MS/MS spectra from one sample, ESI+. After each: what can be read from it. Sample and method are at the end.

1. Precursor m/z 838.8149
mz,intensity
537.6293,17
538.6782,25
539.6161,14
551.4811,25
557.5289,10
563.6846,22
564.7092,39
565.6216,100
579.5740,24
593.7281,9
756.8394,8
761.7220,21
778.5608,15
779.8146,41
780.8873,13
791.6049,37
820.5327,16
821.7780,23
Tentative composition C53H106NO5+. The selected precursor is its M+2 isotope peak. RT = 29.0 min

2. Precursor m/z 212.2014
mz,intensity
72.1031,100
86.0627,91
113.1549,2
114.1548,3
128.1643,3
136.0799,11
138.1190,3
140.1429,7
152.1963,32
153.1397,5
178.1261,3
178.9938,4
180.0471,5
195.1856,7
Tentative composition C13H26NO+. A better scan would help confirm this. Some main peaks are unassigned, so the spectrum may be mixed. RT = 29.0 min

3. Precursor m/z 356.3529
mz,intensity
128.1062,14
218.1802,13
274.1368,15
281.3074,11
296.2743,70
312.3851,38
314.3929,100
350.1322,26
Ion C22H46NO2+, likely [M+H]+ of C22H45NO2; structure open. Some main peaks are unassigned, so the spectrum may be mixed. RT = 29.0 min

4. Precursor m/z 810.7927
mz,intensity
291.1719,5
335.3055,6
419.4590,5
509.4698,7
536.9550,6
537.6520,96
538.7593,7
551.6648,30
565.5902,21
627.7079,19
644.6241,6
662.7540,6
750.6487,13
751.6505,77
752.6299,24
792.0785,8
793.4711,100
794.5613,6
Tentative composition C51H104NO5+. RT = 29.0 min

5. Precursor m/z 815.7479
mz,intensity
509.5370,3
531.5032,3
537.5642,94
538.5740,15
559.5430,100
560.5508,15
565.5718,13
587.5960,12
Tentative composition C51H100NaO5+. This ion alone may not settle the call. RT = 29.0 min

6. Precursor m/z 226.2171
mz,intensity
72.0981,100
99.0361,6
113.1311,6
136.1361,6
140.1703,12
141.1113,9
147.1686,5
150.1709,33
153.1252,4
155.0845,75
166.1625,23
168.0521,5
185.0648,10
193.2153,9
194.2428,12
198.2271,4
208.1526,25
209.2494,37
Tentative composition C14H28NO+. A better scan would help confirm this. Some main peaks are unassigned, so the spectrum may be mixed. RT = 29.0 min

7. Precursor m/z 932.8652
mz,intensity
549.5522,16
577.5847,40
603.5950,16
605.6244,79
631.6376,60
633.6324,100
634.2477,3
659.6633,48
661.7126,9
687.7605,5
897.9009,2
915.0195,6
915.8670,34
Tentative composition C59H114NO6+. A better scan would help confirm this. RT = 29.1 min

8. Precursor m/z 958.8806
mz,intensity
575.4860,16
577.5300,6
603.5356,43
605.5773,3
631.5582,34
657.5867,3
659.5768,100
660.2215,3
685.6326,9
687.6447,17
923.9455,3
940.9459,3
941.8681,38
Ion formula C61H116NO6+; adduct and structure open. RT = 29.1 min

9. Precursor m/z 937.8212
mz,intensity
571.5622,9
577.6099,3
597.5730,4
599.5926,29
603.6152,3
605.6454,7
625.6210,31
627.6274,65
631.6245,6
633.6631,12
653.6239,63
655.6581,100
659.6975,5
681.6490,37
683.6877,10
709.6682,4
Ion formula C59H110NaO6+; adduct and structure open. A better scan would help confirm this. RT = 29.1 min

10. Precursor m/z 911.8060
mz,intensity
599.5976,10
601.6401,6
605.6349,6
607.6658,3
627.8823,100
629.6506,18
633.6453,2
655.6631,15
Ion formula C57H108NaO6+; adduct and structure open. A better scan would help confirm this. Some main peaks are unassigned, so the spectrum may be mixed. RT = 29.1 min

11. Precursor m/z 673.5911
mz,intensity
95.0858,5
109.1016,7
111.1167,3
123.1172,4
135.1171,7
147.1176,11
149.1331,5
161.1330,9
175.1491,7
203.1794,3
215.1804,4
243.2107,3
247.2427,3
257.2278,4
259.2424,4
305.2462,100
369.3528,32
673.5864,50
Fragments with one fitting formula: 161.1330 C12H17+, 147.1176 C11H15+, 135.1171 C10H15+, 109.1016 C8H13+, 95.0858 C7H11+. Formula candidates: C45H78NaO2+ (score 0.09, explains 97%). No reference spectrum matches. RT = 29.1 min

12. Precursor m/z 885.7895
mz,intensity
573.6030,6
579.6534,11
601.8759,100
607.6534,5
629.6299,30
Ion formula C55H106NaO6+; adduct and structure open. A better scan would help confirm this. Some main peaks are unassigned, so the spectrum may be mixed. RT = 29.2 min

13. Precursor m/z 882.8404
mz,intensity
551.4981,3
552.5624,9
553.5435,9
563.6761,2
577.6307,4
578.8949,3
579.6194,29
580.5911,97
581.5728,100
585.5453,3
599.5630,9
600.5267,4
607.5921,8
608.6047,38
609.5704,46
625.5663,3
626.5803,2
Tentative composition C55H110NO6+. The selected precursor is its M+2 isotope peak. RT = 29.2 min

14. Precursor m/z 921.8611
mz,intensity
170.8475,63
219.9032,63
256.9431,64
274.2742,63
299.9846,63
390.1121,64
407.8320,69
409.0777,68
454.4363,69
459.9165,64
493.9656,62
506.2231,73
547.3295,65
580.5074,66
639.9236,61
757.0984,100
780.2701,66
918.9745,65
Tentative composition C57H113N2O6+. This ion alone may not settle the call. RT = 29.2 min

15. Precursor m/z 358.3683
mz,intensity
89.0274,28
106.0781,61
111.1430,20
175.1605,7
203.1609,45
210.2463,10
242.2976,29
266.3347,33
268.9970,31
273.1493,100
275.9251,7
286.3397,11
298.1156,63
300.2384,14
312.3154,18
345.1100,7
Tentative composition C22H48NO2+. RT = 29.2 min

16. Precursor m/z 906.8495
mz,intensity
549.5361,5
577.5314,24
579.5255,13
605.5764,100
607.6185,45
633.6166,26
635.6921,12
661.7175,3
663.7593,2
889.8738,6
Ion formula C57H112NO6+; adduct and structure open. Class: Glycerolipids. A better scan would help confirm this. RT = 29.2 min

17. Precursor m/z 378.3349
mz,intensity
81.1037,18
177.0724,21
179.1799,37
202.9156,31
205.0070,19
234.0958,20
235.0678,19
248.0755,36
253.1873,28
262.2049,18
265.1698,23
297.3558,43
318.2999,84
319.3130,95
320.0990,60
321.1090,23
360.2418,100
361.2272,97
Ion formula C22H45NNaO2+; adduct and structure open. This ion alone may not settle the call. Some main peaks are unassigned, so the spectrum may be mixed. RT = 29.3 min

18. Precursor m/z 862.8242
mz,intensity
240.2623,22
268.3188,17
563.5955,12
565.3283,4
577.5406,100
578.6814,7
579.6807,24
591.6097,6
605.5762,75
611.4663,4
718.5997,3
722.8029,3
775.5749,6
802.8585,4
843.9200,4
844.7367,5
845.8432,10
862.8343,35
Tentative composition C55H108NO5+. A better scan would help confirm this. RT = 29.3 min

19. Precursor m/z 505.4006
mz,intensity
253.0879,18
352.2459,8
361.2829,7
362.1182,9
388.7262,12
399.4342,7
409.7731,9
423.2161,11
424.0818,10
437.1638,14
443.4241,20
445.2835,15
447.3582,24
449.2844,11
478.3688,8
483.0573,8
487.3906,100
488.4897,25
Tentative composition C30H53N2O4+. RT = 29.3 min

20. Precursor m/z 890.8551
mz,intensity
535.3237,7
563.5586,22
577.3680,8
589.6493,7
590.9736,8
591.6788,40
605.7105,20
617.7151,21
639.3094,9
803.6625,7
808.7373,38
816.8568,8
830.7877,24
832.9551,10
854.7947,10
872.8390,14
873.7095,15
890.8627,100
Mass differences fit C2H2O3 to 816.8568. No confident formula. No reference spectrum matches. RT = 29.4 min

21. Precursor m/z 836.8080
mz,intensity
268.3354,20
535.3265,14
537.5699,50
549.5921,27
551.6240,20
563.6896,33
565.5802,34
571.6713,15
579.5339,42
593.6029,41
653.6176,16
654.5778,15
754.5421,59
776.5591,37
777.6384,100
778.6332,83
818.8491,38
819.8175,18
Tentative composition C53H106NO5+. RT = 29.4 min

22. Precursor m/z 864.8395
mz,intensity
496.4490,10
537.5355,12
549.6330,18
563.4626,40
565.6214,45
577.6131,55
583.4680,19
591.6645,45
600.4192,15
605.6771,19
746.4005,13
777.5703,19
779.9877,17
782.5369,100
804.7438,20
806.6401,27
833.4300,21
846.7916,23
Tentative composition C55H110NO5+. RT = 29.4 min

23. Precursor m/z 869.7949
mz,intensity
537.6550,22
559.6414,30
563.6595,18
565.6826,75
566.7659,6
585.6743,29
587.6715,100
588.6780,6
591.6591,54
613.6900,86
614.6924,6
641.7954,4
Tentative composition C55H106NaO5+. This ion alone may not settle the call. RT = 29.4 min

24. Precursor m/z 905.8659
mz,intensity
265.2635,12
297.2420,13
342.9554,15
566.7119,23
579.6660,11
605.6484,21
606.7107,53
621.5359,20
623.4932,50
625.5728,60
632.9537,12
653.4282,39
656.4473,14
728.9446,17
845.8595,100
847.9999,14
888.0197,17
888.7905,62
Tentative composition C57H113N2O5+. This ion alone may not settle the call. RT = 29.4 min

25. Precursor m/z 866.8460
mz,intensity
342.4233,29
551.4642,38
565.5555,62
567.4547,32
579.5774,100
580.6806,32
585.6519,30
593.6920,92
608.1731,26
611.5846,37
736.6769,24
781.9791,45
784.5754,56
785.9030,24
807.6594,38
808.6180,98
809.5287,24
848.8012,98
Tentative composition C55H110NO5+. The selected precursor is its M+2 isotope peak. RT = 29.5 min

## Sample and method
Species: Homo sapiens
Instrument: LTQ Orbitrap Velos
Sample metadata: material: cells; treatment: viral protein orf9b plasmid; time: 48 h; strain: HEK293T
Dataset: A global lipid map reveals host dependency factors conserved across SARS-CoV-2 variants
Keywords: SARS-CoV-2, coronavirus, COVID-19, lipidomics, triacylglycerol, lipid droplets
